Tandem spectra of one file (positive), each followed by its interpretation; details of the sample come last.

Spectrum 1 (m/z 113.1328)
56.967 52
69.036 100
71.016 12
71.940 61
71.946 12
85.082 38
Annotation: Tentative composition C8H17+. Eluted at 232 s.

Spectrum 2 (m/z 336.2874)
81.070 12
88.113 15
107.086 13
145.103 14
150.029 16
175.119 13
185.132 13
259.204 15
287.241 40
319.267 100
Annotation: Tentative composition C21H38NO2+. A better scan would help confirm this. Eluted at 239 s.

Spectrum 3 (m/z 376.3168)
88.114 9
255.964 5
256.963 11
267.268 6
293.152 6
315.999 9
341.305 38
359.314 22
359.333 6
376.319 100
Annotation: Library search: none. No confident formula. Eluted at 240 s.

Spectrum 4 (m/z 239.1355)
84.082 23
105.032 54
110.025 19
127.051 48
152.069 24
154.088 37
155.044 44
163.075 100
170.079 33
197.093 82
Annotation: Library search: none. No confident formula. Small ions: 84.082 C5H10N+. Often a marker: 84.082 (lysine or pipecolate immonium); isomers are possible. Eluted at 262 s.

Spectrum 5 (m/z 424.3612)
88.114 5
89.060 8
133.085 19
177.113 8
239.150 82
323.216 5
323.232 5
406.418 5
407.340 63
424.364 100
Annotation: Likely Laureth-5, CCCCCCCCCCCCOCCOCCOCCOCCOCCO or a close isomer (C22H46O6, [M+NH4]+). A better scan would help confirm this. Estimated probability 0.70. Eluted at 263 s.
Annotated peaks: 239.150 C10H23O6+ (C12H27N lost); 407.340 C22H47O6+ (NH3 lost); 424.364 precursor
Ranked candidates for C22H46O6 [M+NH4]+: Laureth-5, CCCCCCCCCCCCOCCOCCOCCOCCOCCO: 0.70; none of these: 0.30

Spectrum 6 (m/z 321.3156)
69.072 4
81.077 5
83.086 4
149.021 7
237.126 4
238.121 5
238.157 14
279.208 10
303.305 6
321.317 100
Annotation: Tentative composition C22H41O+. A better scan would help confirm this. Eluted at 270 s.

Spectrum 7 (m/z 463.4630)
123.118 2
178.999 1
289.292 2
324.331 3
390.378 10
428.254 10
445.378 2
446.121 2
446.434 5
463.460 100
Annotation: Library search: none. No confident formula. Neutral losses: NH3 to 446.434. Small ions: 123.118 C9H15+. Eluted at 270 s.

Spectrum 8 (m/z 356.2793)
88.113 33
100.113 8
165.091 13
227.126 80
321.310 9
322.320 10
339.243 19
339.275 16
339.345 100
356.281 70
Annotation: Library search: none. No confident formula. Small ions: 100.113 C6H14N+, 88.113 C5H14N+. Eluted at 275 s.

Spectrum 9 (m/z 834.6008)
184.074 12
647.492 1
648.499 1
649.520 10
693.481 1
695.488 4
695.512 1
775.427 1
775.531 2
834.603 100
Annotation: C48H85NO8P+; most likely C48H84NO8P as [M+H]+. No structure assigned. Estimated probability 0.81. Eluted at 279 s.
Annotated peaks: 184.074 C5H15NO4P+; 648.499 C35H71NO7P+ (C13H14O lost); 775.531 C45H76O8P+ (C3H9N lost); 834.603 precursor

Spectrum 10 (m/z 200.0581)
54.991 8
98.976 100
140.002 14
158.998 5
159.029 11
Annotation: Reads as calcium adduct ion (CaC7H14NO3+). Estimated probability 0.58. Eluted at 288 s.

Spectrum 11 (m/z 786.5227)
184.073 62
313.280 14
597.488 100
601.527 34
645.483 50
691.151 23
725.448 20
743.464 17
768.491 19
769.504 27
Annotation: Tentatively the lipid PS 36:3 (C42H76NO10P, [M+H]+). Estimated probability 0.59. Eluted at 297 s.
Annotated peaks: 184.073 C5H15NO4P+; 769.504 C42H74O10P+ (NH3 lost)

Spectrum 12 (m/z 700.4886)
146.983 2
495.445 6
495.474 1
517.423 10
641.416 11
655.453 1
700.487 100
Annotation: Tentatively the lipid PC 28:0 (C36H72NO8P, [M+Na]+). Estimated probability 0.65. Eluted at 322 s.
Annotated peaks: 146.983 C2H5NaO4P+; 495.474 C32H63O3+; 641.416 C33H63NaO8P+ (C3H9N lost); 700.487 precursor

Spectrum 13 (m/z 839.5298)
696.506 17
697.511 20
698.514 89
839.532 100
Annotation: Tentative composition C44H80NaO11S+. This ion alone may not settle the call. Estimated probability 0.72. Eluted at 338 s.

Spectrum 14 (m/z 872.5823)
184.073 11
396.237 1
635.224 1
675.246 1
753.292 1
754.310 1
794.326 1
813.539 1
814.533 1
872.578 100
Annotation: Likely the lipid PC 42:9;O (C50H82NO9P, [M+H]+). Estimated probability 0.84. Eluted at 348 s.
Annotated peaks: 184.073 C5H15NO4P+; 396.237 C21H34NO6+; 813.539 C48H78O8P+ (C2H5NO lost); 814.533 C47H77NO8P+ (C3H6O lost); 872.578 precursor

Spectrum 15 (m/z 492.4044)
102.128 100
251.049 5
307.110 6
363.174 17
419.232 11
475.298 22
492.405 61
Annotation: Tentative composition C30H54NO4+. The call may need more than this one scan. Estimated probability 0.59. Eluted at 357 s.

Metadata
Organism: Mus musculus
This injection: genotype: db/db; health: diabetic; enos background: +/+; material: retina
Data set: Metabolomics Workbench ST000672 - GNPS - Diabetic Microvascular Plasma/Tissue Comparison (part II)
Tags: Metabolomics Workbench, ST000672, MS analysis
